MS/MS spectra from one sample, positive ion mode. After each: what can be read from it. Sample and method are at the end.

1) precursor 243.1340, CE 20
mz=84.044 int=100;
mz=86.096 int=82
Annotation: C11H19N2O4+; most likely C11H18N2O4 as [M+H]+. No structure assigned. Confidence 0.71. It comes off at 5.1 min.
Chance of each structure for C11H18N2O4 [M+H]+: 3-(5-butan-2-yl-3,6-dioxopiperazin-2-yl)propanoic acid, CCC(C)C1NC(=O)C(CCC(=O)O)NC1=O, p=13%; not listed, p=87%
Assigned peaks: 84.044: C4H6NO+; 86.096: C5H12N+

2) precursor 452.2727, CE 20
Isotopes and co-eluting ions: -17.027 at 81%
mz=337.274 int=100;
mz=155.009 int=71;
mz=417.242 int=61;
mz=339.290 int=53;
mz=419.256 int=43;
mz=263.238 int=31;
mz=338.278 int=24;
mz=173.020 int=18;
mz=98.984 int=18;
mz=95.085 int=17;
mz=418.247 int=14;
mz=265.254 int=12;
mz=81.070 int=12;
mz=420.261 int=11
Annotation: Tentative composition C21H43NO7P+. This ion alone may not settle the call. Confidence 0.61. It comes off at 4.9 min.
Assigned peaks: 81.070: C6H9+; 95.085: C7H11+; 98.984: H4O4P+; 155.009: C3H8O5P+; 173.020: C3H10O6P+; 263.238: C18H31O+; 265.254: C18H33O+; 417.242: C21H38O6P+ (H2O + NH3 lost)

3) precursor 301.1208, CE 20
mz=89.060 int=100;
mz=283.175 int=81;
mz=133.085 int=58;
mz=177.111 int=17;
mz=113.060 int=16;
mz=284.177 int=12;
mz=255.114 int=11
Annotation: Tentative composition C16H17N2O4+. This scan alone may not settle the call. It comes off at 2.9 min.

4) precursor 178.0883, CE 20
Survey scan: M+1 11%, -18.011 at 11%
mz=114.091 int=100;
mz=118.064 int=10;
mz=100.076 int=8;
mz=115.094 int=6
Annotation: Tentative composition C7H14NO4+. What was isolated is the M+2 isotope of that ion. Confidence 0.71. It comes off at 3.5 min.

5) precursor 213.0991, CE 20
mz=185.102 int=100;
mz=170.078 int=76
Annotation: Tentative composition C8H13N4O3+. Confidence 0.88. It comes off at 3.8 min.
Assigned peaks: 185.102: C7H13N4O2+ (CO lost)

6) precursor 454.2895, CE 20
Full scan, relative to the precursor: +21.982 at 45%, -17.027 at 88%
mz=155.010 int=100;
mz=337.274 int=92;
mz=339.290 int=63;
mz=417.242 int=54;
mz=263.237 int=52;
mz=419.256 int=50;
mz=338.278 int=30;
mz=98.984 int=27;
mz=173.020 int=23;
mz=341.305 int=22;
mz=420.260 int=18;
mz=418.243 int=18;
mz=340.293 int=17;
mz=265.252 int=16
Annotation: Tentative composition C21H45NO7P+. This ion alone may not settle the call. Confidence 0.65. It comes off at 4.6 min.
Assigned peaks: 98.984: H4O4P+; 155.010: C3H8O5P+; 173.020: C3H10O6P+; 263.237: C18H31O+; 265.252: C18H33O+; 419.256: C21H40O6P+ (H2O + NH3 lost)

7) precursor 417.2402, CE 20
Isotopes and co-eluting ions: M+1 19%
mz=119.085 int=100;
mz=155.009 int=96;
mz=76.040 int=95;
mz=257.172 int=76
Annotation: Tentative composition C24H29N6O+. This ion alone may not settle the call. Confidence 0.78. It comes off at 3.7 min.
Assigned peaks: 119.085: C9H11+

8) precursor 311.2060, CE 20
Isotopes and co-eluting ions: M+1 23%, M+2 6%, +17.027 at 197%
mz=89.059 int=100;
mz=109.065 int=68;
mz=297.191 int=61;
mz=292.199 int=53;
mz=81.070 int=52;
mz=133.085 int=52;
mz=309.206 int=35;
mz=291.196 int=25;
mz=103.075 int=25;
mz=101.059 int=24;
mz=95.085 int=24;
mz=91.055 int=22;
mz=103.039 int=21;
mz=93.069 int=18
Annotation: C14H31O7+; most likely C14H30O7 as [M+H]+. No structure assigned. This ion alone may not settle the call. Confidence 0.84. It comes off at 2.5 min.
Assigned peaks: 81.070: C6H9+; 89.059: C4H9O2+; 91.055: C7H7+; 93.069: C7H9+; 95.085: C7H11+; 101.059: C5H9O2+; 103.039: C4H7O3+; 103.075: C5H11O2+; 109.065: C7H9O+; 133.085: C6H13O3+; 297.191: C13H29O7+ (CH2 lost)

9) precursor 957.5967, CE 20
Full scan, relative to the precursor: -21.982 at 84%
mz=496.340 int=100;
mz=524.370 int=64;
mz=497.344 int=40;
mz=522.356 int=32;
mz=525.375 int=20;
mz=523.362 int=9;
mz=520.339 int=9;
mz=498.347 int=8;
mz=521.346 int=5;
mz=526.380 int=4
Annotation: A weak lead: LPC 14:0, C22H46NO7P, [2M+Na]+. This ion alone may not settle the call. Confidence 0.67. It comes off at 4.9 min.

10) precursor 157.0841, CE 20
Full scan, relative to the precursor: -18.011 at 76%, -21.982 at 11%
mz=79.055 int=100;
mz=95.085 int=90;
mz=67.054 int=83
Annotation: Composition C8H13O3+; not identified further. This ion alone may not settle the call. Confidence 0.93. It comes off at 2.7 min.
Assigned peaks: 67.054: C5H7+ (C3H6O3 lost); 79.055: C6H7+ (C2H6O3 lost); 95.085: C7H11+ (CH2O3 lost)

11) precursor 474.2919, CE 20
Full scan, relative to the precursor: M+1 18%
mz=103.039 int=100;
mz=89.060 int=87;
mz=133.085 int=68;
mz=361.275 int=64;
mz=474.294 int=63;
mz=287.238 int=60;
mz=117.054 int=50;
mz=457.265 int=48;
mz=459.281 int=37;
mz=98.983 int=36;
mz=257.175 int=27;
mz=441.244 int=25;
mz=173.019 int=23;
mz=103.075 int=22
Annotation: Tentative composition C20H44NO11+. The call may need more than this one scan. Confidence 0.56. It comes off at 2.7 min.
Chance of each structure for C20H40O11 [M+NH4]+: CCOC(=O)COCCOCCOCCOCCOCCOCCOCCOCCO (in silico), p=11%; not listed, p=89%
Assigned peaks: 89.060: C4H9O2+; 103.039: C4H7O3+; 103.075: C5H11O2+; 117.054: C5H9O3+; 133.085: C6H13O3+; 257.175: C14H25O4+; 457.265: C20H41O11+ (NH3 lost); 474.294: precursor

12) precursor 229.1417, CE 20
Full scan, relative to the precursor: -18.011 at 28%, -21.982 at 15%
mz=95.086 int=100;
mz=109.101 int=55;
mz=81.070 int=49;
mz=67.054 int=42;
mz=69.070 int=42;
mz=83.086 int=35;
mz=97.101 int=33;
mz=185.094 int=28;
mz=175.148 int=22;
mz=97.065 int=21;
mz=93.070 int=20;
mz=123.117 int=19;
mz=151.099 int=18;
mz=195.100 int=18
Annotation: Probably FA 12:2;O2, C12H20O4, as [M+H]+. Confidence 0.72. It comes off at 2.4 min.
Assigned peaks: 67.054: C5H7+; 69.070: C5H9+; 81.070: C6H9+; 83.086: C6H11+; 93.070: C7H9+; 95.086: C7H11+; 97.065: C6H9O+; 97.101: C7H13+; 109.101: C8H13+; 123.117: C9H15+; 195.100: C11H15O3+ (CH6O lost)

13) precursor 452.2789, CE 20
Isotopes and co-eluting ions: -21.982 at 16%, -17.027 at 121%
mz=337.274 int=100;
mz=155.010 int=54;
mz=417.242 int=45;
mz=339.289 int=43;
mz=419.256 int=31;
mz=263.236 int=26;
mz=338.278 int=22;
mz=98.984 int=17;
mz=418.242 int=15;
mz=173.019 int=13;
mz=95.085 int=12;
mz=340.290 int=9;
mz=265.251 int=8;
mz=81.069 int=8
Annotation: Tentative composition C21H43NO7P+. Confidence 0.73. It comes off at 2.9 min.
Assigned peaks: 81.069: C6H9+; 95.085: C7H11+; 98.984: H4O4P+; 155.010: C3H8O5P+; 173.019: C3H10O6P+; 263.236: C18H31O+; 265.251: C18H33O+; 417.242: C21H38O6P+ (H2O + NH3 lost)

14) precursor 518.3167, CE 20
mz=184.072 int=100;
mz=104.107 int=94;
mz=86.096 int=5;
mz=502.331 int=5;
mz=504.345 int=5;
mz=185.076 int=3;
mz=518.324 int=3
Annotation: C26H49NO7P+; most likely C26H48NO7P as [M+H]+. No structure assigned. Confidence 0.89. It comes off at 4.7 min.
Assigned peaks: 86.096: C5H12N+; 104.107: C5H14NO+; 184.072: C5H15NO4P+; 518.324: precursor

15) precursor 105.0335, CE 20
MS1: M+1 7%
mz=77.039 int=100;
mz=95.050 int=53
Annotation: Composition C7H5O+; not identified further. May be an in-source fragment. Confidence 0.98. It comes off at 5.3 min.
Assigned peaks: 77.039: C6H5+ (CO lost)

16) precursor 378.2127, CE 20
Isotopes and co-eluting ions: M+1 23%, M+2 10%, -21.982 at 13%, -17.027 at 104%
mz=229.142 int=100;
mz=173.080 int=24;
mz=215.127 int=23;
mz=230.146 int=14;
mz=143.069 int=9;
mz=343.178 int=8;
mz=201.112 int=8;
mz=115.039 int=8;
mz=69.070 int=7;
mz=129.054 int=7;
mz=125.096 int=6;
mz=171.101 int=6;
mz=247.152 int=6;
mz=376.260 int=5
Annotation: Tentative composition C15H33NNaO8+. This ion alone may not settle the call. Confidence 0.62. It comes off at 2.5 min.
Assigned peaks: 69.070: C5H9+; 115.039: C5H7O3+; 125.096: C8H13O+; 129.054: C6H9O3+; 201.112: C10H17O4+; 215.127: C9H20NaO4+; 247.152: C12H23O5+

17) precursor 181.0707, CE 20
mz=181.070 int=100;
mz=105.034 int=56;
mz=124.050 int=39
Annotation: Composition C7H9N4O2+; not identified further. This scan alone may not settle the call. It comes off at 3.8 min.

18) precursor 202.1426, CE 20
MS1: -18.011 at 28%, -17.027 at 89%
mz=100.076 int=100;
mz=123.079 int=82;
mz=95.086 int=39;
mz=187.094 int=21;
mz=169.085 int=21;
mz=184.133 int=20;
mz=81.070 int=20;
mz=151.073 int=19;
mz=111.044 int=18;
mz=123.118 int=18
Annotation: Tentative composition C10H20NO3+. Confidence 0.64. It comes off at 2.9 min.
Assigned peaks: 81.070: C6H9+; 95.086: C7H11+; 100.076: C5H10NO+; 111.044: C6H7O2+ (C4H13NO lost); 123.079: C8H11O+ (C2H9NO2 lost); 123.118: C9H15+ (CH5NO3 lost); 184.133: C10H18NO2+ (H2O lost)

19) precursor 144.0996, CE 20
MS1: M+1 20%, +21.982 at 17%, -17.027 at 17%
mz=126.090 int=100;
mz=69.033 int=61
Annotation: Composition C7H14NO2+; not identified further. Confidence 0.99. It comes off at 3.1 min.
Assigned peaks: 69.033: C4H5O+ (C3H9NO lost); 126.090: C7H12NO+ (H2O lost)

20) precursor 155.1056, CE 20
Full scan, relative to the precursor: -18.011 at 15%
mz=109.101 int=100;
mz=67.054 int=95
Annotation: C9H15O2+; most likely C9H14O2 as [M+H]+. No structure assigned. Confidence 0.89. It comes off at 2.3 min.
Assigned peaks: 67.054: C5H7+ (C4H8O2 lost); 109.101: C8H13+ (CH2O2 lost)

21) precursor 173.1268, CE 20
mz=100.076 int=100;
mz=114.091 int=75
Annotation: C8H17N2O2+; most likely C8H16N2O2 as [M+H]+. No structure assigned. This scan alone may not settle the call. Confidence 0.86. It comes off at 3.8 min.
Chance of each structure for C8H16N2O2 [M+H]+: N-(4-acetamidobutyl)acetamide, CC(=O)NCCCCNC(C)=O, p=20%; not listed, p=80%
Assigned peaks: 100.076: C5H10NO+ (C3H7NO lost); 114.091: C6H12NO+ (C2H5NO lost)

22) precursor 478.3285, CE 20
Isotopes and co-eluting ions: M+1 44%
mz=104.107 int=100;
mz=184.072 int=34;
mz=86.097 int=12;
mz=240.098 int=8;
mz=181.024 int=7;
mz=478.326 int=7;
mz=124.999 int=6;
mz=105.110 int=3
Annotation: Tentative composition C24H49NO6P+. This ion alone may not settle the call. Confidence 0.76. It comes off at 4.5 min.
Assigned peaks: 86.097: C5H12N+; 104.107: C5H14NO+; 124.999: C2H6O4P+; 181.024: C5H10O5P+; 184.072: C5H15NO4P+; 240.098: C8H19NO5P+; 478.326: precursor

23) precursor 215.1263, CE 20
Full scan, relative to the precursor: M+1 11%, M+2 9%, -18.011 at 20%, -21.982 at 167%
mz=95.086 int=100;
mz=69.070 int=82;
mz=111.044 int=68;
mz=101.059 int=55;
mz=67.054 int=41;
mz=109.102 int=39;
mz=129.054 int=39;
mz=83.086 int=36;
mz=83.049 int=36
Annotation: C11H19O4+; most likely C11H18O4 as [M+H]+. No structure assigned. Confidence 0.82. It comes off at 2.5 min.
Chance of each structure for C11H18O4 [M+H]+: 3,3-dimethyl-1,5-dioxacycloundecane-6,11-dione, CC1(C)COC(=O)CCCCC(=O)OC1, p=17%; 1,7-dioxacyclotridecane-8,13-dione, O=C1CCCCC(=O)OCCCCCO1, p=15%; not listed, p=68%
Assigned peaks: 67.054: C5H7+; 69.070: C5H9+; 83.049: C5H7O+; 83.086: C6H11+; 95.086: C7H11+; 101.059: C5H9O2+; 109.102: C8H13+; 111.044: C6H7O2+; 129.054: C6H9O3+ (C5H10O lost)

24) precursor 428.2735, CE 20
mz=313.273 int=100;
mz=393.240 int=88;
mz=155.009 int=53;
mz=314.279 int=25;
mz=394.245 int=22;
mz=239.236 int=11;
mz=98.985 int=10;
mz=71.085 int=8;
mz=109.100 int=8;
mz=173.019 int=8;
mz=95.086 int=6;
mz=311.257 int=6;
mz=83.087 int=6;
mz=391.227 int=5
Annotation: Tentative composition C19H43NO7P+. This ion alone may not settle the call. Confidence 0.55. It comes off at 4.9 min.
Assigned peaks: 71.085: C5H11+; 83.087: C6H11+; 95.086: C7H11+; 98.985: H4O4P+; 109.100: C8H13+; 155.009: C3H8O5P+; 173.019: C3H10O6P+; 239.236: C16H31O+; 393.240: C19H38O6P+ (H2O + NH3 lost)

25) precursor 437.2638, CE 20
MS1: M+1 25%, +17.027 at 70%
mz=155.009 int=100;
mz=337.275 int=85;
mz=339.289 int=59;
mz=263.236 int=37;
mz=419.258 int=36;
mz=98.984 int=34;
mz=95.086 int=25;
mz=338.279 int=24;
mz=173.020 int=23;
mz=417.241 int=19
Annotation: A weak lead: LPA 18:1, C21H41O7P, [M+H]+. Confidence 0.50. It comes off at 3.8 min.
Assigned peaks: 95.086: C7H11+; 98.984: H4O4P+; 155.009: C3H8O5P+; 173.020: C3H10O6P+; 263.236: C18H31O+; 337.275: C21H37O3+ (H5O4P lost); 339.289: C21H39O3+ (H3PO4 lost); 419.258: C21H40O6P+ (H2O lost)

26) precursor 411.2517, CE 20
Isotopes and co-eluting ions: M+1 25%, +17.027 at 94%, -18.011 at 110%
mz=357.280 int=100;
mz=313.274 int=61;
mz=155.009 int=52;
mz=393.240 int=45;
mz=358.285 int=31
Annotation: Composition C19H40O7P+; not identified further. Confidence 0.93. It comes off at 3.6 min.
Assigned peaks: 155.009: C3H8O5P+; 313.274: C19H37O3+ (H3PO4 lost); 393.240: C19H38O6P+ (H2O lost)

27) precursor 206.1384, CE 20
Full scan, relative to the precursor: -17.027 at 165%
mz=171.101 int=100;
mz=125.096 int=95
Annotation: Composition C9H20NO4+; not identified further. Confidence 0.99. It comes off at 4.6 min.
Chance of each structure for C9H16O4 [M+NH4]+: Azelaic acid, O=C(O)CCCCCCCC(=O)O, p=11%; not listed, p=89%
Assigned peaks: 125.096: C8H13O+ (CH7NO3 lost); 171.101: C9H15O3+ (H2O + NH3 lost)

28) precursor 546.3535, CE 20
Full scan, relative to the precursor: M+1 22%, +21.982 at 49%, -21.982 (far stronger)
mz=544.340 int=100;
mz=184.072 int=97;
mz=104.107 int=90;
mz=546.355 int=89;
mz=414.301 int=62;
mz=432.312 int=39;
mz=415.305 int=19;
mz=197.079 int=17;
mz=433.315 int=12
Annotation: Composition C28H53NO7P+; not identified further. Confidence 0.99. It comes off at 4.9 min.
Assigned peaks: 104.107: C5H14NO+; 184.072: C5H15NO4P+; 197.079: C10H13O4+; 432.312: C26H42NO4+; 546.355: precursor

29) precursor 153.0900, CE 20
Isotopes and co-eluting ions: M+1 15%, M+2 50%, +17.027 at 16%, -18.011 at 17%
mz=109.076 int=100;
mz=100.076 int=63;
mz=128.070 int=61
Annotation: Composition C9H13O2+; not identified further. This scan alone may not settle the call. Much of the strong signal is not assigned to this ion. It comes off at 3.1 min.

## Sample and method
Organism or sample type: Homo sapiens
Acquired on: Bruker Impact II QqTOF
Study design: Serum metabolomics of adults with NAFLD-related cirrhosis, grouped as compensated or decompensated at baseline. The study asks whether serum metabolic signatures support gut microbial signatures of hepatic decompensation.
Sample metadata: method: HILIC; SeQuant ZIC-pHILIC Column; Bruker Impact II QqTOF; clinical group: compensated NAFLD-related cirrhosis; material: serum; chromatography: HILIC; SeQuant ZIC-pHILIC Column
Dataset: Cirrhosis-related metabolomics study
